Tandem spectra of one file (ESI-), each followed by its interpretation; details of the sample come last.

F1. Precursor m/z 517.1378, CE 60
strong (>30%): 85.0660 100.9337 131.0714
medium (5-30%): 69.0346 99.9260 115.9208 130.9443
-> Low-mass fragments fit 131.0714 C6H11O3-, 85.0660 C5H9O-, 69.0346 C4H5O-. The spectrum may be mixed. Retention time: 5.1 min.

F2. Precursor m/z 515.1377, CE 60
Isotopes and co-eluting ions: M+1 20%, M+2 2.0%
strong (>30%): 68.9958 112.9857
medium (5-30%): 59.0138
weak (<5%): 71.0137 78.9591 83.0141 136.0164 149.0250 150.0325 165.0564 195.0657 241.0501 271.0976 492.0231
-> Best ion formula, uncertain: C20H28NaO14-. This ion alone may not settle the call. Retention time: 4.9 min.
Annotated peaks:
- 59.0138 C2H3O2-
- 68.9958 CH2NaO2-
- 112.9857 C2H2NaO4-

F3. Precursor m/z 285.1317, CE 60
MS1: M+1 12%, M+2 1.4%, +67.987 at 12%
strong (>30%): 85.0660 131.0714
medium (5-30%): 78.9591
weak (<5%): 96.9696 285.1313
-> Low-mass fragments fit 131.0714 C6H11O3-, 85.0660 C5H9O-. Retention time: 5.0 min.

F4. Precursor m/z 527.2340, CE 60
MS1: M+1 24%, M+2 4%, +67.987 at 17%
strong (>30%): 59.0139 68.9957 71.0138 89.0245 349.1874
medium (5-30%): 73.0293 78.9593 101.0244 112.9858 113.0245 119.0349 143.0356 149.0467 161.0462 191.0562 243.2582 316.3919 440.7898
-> Best ion formula, uncertain: C22H39O14-. Retention time: 5.2 min.
Annotated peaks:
- 59.0139 C2H3O2-
- 71.0138 C3H3O2-
- 73.0293 C3H5O2-
- 89.0245 C3H5O3-
- 101.0244 C4H5O3-
- 113.0245 C5H5O3-
- 119.0349 C4H7O4-
- 143.0356 C6H7O4-
- 161.0462 C6H9O5-
- 191.0562 C7H11O6-
- 349.1874 C16H29O8-

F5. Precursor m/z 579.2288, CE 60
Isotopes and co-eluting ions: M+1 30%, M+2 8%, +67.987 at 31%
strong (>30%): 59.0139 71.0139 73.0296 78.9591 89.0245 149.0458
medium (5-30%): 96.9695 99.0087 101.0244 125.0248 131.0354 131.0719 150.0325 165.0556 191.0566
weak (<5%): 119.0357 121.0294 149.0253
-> Best ion formula, uncertain: C25H39O15-. Retention time: 5.0 min.
Annotated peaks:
- 59.0139 C2H3O2-
- 71.0139 C3H3O2-
- 73.0296 C3H5O2-
- 89.0245 C3H5O3-
- 99.0087 C4H3O3-
- 101.0244 C4H5O3-
- 119.0357 C4H7O4-
- 121.0294 C7H5O2-
- 125.0248 C6H5O3-
- 131.0354 C5H7O4-
- 131.0719 C6H11O3-
- 149.0253 C8H5O3-
- 149.0458 C5H9O5-
- 150.0325 C8H6O3-•
- 165.0556 C9H9O3-
- 191.0566 C7H11O6-

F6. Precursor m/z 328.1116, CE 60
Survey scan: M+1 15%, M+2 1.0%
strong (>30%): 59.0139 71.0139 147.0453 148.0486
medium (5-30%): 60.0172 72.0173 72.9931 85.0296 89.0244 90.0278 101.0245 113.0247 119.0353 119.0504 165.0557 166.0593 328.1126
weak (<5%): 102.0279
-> Likely formula C15H20O8 ([M-H]-, ion C15H19O8-). The selected precursor is its M+1 isotope peak. Retention time: 4.9 min.

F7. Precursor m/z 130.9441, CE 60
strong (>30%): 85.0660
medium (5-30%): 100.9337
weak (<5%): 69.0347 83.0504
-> Likely inorganic or metal-containing ion. This scan alone may not settle the call. The spectrum may be mixed. Retention time: 5.0 min.

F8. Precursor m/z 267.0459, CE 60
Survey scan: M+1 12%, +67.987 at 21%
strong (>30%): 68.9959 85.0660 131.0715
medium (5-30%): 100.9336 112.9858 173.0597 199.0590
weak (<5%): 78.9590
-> Low-mass fragments fit 85.0660 C5H9O-. Retention time: 5.0 min.

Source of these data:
Organism or sample type: Quercus ilex
MS platform: Thermo Q Exactive Orbitrap
Method: negative mode
Time: day 12
Material: leaf
Treatment: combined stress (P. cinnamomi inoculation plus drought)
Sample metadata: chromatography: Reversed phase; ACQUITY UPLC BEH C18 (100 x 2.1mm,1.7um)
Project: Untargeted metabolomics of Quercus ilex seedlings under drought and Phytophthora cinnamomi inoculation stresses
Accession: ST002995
